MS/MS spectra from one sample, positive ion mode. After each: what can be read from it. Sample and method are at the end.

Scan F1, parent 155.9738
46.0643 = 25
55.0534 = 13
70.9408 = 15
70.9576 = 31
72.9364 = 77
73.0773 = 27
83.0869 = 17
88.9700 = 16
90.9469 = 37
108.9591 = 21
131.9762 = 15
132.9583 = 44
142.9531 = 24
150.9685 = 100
Reads as inorganic or metal-containing ion. It comes off at 98 s.

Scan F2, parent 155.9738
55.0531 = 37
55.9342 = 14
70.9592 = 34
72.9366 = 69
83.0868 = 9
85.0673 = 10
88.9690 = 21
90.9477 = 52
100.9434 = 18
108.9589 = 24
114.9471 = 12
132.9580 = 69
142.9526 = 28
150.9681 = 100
Reads as inorganic or metal-containing ion. It comes off at 99 s.

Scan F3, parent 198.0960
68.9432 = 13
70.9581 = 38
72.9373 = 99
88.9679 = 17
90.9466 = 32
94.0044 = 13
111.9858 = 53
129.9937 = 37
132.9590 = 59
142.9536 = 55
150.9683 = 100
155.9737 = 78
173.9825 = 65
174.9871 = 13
Reads as inorganic or metal-containing ion. It comes off at 99 s.

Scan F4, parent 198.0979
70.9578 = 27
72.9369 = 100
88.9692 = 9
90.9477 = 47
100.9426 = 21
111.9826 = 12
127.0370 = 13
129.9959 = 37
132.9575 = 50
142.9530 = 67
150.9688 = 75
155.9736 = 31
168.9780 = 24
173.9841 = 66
Reads as inorganic or metal-containing ion. It comes off at 99 s.

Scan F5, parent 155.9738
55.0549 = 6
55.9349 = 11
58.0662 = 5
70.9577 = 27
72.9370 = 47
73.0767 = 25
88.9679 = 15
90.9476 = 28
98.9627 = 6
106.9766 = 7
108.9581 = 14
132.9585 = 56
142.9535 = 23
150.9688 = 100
Reads as inorganic or metal-containing ion. It comes off at 100 s.

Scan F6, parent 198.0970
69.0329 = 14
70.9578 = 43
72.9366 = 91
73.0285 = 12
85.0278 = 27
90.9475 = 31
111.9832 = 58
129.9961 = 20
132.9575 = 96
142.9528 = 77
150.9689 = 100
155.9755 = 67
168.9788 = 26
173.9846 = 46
Reads as inorganic or metal-containing ion. It comes off at 100 s.

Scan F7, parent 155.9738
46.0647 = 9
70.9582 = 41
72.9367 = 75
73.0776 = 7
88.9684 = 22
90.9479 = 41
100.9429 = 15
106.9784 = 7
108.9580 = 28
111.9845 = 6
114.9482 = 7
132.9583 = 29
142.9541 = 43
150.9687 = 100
Reads as inorganic or metal-containing ion. It comes off at 100 s.

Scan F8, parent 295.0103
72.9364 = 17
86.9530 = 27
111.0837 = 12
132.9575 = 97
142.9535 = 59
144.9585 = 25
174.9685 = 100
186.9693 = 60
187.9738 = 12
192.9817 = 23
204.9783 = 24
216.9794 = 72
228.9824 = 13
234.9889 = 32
Reads as inorganic or metal-containing ion. It comes off at 101 s.

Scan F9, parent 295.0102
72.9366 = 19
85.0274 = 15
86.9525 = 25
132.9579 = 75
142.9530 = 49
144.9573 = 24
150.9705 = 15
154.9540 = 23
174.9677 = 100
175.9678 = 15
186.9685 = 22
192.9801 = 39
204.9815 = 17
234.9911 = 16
Reads as inorganic or metal-containing ion. It comes off at 101 s.

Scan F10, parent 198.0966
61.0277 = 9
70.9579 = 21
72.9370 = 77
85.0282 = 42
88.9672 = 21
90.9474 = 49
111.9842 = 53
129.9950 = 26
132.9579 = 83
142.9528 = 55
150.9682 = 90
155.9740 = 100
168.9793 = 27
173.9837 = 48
Reads as inorganic or metal-containing ion. It comes off at 101 s.

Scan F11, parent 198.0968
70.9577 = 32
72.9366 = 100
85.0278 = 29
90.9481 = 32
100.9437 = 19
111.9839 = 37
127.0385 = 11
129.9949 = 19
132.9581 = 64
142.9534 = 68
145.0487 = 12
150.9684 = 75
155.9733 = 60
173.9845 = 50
Reads as inorganic or metal-containing ion. It comes off at 101 s.

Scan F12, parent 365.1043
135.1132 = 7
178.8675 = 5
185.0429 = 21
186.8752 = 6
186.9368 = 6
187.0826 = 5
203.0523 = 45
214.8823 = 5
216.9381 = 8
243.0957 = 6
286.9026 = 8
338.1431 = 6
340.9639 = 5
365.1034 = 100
Likely formula C12H22O11 ([M+Na]+, ion C12H22NaO11+). It comes off at 102 s.
Peak assignments: 365.1034 C12H22NaO11+ (precursor); 203.0523 C6H12NaO6+; 185.0429 C6H10NaO5+

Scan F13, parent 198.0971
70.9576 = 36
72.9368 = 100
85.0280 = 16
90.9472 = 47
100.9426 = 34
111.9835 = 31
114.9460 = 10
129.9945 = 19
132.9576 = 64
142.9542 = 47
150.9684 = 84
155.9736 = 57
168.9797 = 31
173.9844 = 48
Reads as inorganic or metal-containing ion. It comes off at 102 s.

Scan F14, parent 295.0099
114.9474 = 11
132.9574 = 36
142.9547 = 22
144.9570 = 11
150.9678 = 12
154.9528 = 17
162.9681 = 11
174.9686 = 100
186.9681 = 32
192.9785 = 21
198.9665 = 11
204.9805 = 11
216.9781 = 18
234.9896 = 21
Reads as inorganic or metal-containing ion. It comes off at 102 s.

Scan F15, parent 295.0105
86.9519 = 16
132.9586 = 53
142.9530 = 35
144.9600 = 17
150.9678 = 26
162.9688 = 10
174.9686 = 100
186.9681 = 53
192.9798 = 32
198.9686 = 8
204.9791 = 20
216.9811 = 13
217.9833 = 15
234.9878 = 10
Reads as inorganic or metal-containing ion. It comes off at 103 s.

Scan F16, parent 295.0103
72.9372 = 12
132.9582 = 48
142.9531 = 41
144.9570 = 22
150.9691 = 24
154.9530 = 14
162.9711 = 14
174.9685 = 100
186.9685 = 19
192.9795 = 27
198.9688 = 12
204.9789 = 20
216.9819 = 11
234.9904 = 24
Reads as inorganic or metal-containing ion. It comes off at 104 s.

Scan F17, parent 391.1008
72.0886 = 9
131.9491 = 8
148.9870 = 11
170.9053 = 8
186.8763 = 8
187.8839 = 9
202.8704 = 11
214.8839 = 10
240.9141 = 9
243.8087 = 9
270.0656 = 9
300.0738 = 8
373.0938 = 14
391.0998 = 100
Tentative composition C19H19O9+. It comes off at 106 s.

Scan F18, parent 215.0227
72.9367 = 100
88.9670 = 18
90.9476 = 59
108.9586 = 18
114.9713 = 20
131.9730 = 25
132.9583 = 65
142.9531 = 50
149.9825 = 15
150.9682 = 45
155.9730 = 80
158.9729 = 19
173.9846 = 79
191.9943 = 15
Reads as inorganic or metal-containing ion. It comes off at 108 s.

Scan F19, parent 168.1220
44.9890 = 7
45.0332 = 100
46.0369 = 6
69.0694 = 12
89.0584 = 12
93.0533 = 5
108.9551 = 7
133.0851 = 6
Tentative composition C6H18NO4+. It comes off at 110 s.
Chance of each structure for C6H14O4 [M+NH4]+: Triethylene glycol, OCCOCCOCCO, p=0.16; none of these, p=0.84
Peak assignments: 133.0851 C6H13O3+ loss of H2O + NH3; 93.0533 C3H9O3+ loss of C3H9NO; 89.0584 C4H9O2+ loss of C2H9NO2; 69.0694 C5H9+ loss of CH9NO4; 45.0332 C2H5O+

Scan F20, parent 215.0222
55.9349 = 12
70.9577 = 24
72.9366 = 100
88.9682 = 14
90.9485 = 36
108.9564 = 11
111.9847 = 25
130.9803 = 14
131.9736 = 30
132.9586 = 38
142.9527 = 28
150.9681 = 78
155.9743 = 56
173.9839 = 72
Reads as inorganic or metal-containing ion. It comes off at 111 s.

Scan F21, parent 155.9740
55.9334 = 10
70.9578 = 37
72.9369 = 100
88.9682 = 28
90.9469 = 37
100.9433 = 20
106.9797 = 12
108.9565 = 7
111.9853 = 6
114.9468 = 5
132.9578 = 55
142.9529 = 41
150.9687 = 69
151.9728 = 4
Reads as inorganic or metal-containing ion. It comes off at 112 s.

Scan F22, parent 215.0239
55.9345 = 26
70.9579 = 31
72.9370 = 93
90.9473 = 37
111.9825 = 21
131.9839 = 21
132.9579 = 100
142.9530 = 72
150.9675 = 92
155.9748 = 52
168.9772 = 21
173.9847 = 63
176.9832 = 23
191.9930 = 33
Reads as inorganic or metal-containing ion. It comes off at 113 s.

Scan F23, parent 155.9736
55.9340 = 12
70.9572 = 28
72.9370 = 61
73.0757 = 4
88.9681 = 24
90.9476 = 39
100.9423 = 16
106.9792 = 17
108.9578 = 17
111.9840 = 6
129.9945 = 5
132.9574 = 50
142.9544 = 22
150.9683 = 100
Reads as inorganic or metal-containing ion. It comes off at 113 s.

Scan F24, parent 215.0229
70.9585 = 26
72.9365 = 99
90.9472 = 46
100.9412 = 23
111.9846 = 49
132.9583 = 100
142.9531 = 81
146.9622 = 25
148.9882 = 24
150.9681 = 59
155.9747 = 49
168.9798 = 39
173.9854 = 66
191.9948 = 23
Reads as inorganic or metal-containing ion. It comes off at 113 s.

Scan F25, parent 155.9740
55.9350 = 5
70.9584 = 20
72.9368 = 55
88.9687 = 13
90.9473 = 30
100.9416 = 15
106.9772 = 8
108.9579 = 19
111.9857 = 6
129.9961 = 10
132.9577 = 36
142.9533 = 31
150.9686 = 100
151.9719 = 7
Reads as inorganic or metal-containing ion. It comes off at 113 s.

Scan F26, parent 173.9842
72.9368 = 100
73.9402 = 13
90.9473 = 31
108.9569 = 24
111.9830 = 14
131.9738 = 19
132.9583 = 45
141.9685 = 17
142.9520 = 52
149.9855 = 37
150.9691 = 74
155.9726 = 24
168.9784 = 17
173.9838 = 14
Reads as inorganic or metal-containing ion. It comes off at 113 s.

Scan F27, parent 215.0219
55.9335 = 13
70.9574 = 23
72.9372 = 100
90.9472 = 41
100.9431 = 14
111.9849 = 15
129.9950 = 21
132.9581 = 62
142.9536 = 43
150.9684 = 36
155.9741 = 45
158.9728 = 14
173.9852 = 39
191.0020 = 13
Reads as inorganic or metal-containing ion. It comes off at 114 s.

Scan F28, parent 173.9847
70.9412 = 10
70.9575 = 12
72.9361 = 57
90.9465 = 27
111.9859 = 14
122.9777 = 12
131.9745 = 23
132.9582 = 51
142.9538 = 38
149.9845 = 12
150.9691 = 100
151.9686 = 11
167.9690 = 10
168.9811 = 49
Reads as inorganic or metal-containing ion. It comes off at 114 s.

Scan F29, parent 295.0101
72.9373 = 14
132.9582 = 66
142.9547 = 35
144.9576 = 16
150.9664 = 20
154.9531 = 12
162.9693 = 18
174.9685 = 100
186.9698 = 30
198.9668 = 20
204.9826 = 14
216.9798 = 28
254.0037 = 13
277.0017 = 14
Reads as inorganic or metal-containing ion. It comes off at 116 s.

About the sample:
Source: Nepenthes x ventrata
Instrument: Bruker Daltonics maXis series
Sample: time: 72 h; material: pitcher tissue; extract: non-polar (MTBE); treatment: untreated (no prey); method: diluted 1:10 injection, positive mode
Project: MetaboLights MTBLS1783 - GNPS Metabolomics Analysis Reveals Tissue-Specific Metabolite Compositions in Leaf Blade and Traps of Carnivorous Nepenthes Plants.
Tags: GNPS Metabolomics MetaboLights
